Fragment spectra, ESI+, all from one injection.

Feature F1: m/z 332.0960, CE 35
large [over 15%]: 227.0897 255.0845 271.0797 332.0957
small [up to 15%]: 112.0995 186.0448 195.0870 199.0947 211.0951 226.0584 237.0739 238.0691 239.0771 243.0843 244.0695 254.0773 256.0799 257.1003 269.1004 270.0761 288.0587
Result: Best ion formula, uncertain: C16H15N2O6+. The selected precursor is its M+1 isotope peak. Retention time: 6.9 min.

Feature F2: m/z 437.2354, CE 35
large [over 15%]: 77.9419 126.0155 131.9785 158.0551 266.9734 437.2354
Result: Composition C18H38NaO10+; not identified further. This ion alone may not settle the call. Retention time: 6.9 min.

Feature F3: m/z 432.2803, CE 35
large [over 15%]: 89.0599 [C4H9O2+] 133.0860 [C6H13O3+] 177.1121 [C8H17O4+] 415.2535 [C18H39O10+ loss of NH3]
small [up to 15%]: 87.0442 [C4H7O2+] 221.1385 [C10H21O5+]
Result: [M+NH4]+ of C18H38O10, probably Nonaethylene glycol, OCCOCCOCCOCCOCCOCCOCCOCCOCCO. Class: Organooxygen compounds. Retention time: 7.0 min.
Candidates for C18H38O10 [M+NH4]+, with the chance of each: Nonaethylene glycol, OCCOCCOCCOCCOCCOCCOCCOCCOCCO: 0.88 | other: 0.12

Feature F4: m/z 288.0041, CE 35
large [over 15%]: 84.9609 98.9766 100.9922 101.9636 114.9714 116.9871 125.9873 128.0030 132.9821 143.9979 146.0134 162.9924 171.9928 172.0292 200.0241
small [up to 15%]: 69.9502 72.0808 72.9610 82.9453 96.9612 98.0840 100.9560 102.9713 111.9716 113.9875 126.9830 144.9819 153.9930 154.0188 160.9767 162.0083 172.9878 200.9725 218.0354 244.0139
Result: Small ions: 72.0808 C4H10N+. Ranked ion formulas (unconfirmed): C6H12NO8P2+, score 0.10. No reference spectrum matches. Retention time: 7.0 min.

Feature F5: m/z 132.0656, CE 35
large [over 15%]: 55.9455 56.0496 [C3H6N+ loss of C2H4O3] 58.0652 [C3H8N+ loss of C2H2O3] 73.0524 74.0602 [C3H8NO+ loss of C2H2O2] 86.0602 [C4H8NO+ loss of CH2O2] 86.0965
small [up to 15%]: 58.0289 [C2H4NO+ loss of C3H6O2] 59.0493 [C3H7O+ loss of C2H3NO2] 69.0702 71.9404 72.0445 [C3H6NO+ loss of C2H4O2] 72.0809 91.0543 92.0577 100.0757 102.0551 [C4H8NO2+ loss of CH2O] 117.9458 132.0656 [C5H10NO3+ precursor]
Result: Likely formula C5H9NO3 ([M+H]+, ion C5H10NO3+). Retention time: 7.1 min.

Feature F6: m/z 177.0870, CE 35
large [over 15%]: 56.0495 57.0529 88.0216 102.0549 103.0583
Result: Composition C6H13N2O4+; not identified further. Some main peaks are unassigned, so the spectrum may be mixed. Retention time: 7.1 min.

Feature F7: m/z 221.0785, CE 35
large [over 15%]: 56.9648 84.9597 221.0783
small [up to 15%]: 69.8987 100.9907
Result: Best ion formula, uncertain: C10H14NaO4+. This ion alone may not settle the call. Some main peaks are unassigned, so the spectrum may be mixed. Retention time: 7.1 min.

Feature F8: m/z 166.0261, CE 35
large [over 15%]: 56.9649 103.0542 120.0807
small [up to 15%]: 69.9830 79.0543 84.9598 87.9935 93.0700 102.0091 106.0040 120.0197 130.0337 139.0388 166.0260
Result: Losses from the precursor: CH2O2 to 120.0197. Formula: undetermined. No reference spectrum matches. Retention time: 7.3 min.

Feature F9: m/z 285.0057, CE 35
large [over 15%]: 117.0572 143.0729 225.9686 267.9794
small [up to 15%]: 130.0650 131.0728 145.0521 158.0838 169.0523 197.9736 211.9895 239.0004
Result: Losses from the precursor: NH3 to 267.9794. Formula: undetermined. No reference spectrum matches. Retention time: 7.4 min.

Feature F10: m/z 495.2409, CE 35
large [over 15%]: 437.2353 [C18H38NaO10+ loss of C2H2O2] 495.2407 [C20H40NaO12+ precursor]
Result: Best ion formula, uncertain: C20H40NaO12+. Retention time: 7.4 min.

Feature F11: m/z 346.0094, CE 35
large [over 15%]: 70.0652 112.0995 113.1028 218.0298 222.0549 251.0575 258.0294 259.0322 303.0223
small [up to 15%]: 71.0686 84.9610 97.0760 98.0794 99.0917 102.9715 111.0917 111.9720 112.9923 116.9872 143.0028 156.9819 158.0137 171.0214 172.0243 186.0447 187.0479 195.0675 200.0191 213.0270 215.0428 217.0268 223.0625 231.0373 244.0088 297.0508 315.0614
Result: Small ions: 172.0243 C6H6NO5+, 111.0917 C6H11N2+, 99.0917 C5H11N2+, 97.0760 C5H9N2+, 70.0652 C4H8N+. Formula: undetermined. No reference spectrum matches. Retention time: 7.4 min.

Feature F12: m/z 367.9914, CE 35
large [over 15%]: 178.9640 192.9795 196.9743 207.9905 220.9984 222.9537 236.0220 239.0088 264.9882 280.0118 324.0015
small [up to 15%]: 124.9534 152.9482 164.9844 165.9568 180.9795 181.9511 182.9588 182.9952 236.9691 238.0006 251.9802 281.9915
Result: Reads as iron adduct ion (FeC9H14NO11+). Retention time: 7.5 min.

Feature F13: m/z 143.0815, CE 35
large [over 15%]: 55.0543 [C4H7+ loss of C2H4N2O2] 56.0496 [C3H6N+ loss of C3H5NO2] 70.0652 [C4H8N+ loss of C2H3NO2] 84.0683 97.1013
small [up to 15%]: 54.0339 [C3H4N+ loss of C3H7NO2] 58.0652 [C3H8N+ loss of C3H3NO2] 59.0493 [C3H7O+ loss of C3H4N2O] 69.0336 [C4H5O+ loss of C2H6N2O] 69.0700 [C5H9+ loss of CH2N2O2] 73.0649 [C4H9O+ loss of C2H2N2O] 83.0856 85.0760 [C4H9N2+ loss of C2H2O2] 99.0917 [C5H11N2+ loss of CO2] 143.0815 [C6H11N2O2+ precursor]
Result: Likely formula C6H10N2O2 ([M+H]+, ion C6H11N2O2+). Retention time: 7.5 min.
Candidates for C6H10N2O2 [M+H]+, with the chance of each: 1,5,6,7,8,8a-hexahydro-[1,3]oxazolo[3,4-a]pyrazin-3-one, O=C1OCC2CNCCN12: 0.36 | other: 0.64

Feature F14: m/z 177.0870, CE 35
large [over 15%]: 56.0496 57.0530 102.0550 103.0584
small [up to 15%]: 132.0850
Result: [M+H]+ of C6H12N2O4, probably Ethylenediaminediacetic acid, O=C(O)CNCCNCC(=O)O. Some main peaks are unassigned, so the spectrum may be mixed. Retention time: 7.6 min.

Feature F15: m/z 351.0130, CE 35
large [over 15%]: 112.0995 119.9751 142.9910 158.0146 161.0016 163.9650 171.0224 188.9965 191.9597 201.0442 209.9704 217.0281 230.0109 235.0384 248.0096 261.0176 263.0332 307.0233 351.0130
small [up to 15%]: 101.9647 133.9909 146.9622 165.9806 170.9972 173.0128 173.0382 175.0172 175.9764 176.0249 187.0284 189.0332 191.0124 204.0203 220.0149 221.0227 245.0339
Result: Losses from the precursor: CO2 to 307.0233. Ranked ion formulas (unconfirmed): C10H11N2O10S+, score 0.41. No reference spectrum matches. Retention time: 7.6 min.

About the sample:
Mass spectrometer: Thermo Orbitrap ID-X tribrid
Run type: pooled QC
Sample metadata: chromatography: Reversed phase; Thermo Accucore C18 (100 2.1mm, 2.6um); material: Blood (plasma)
Title: Metabolomics of COVID patients
Accession: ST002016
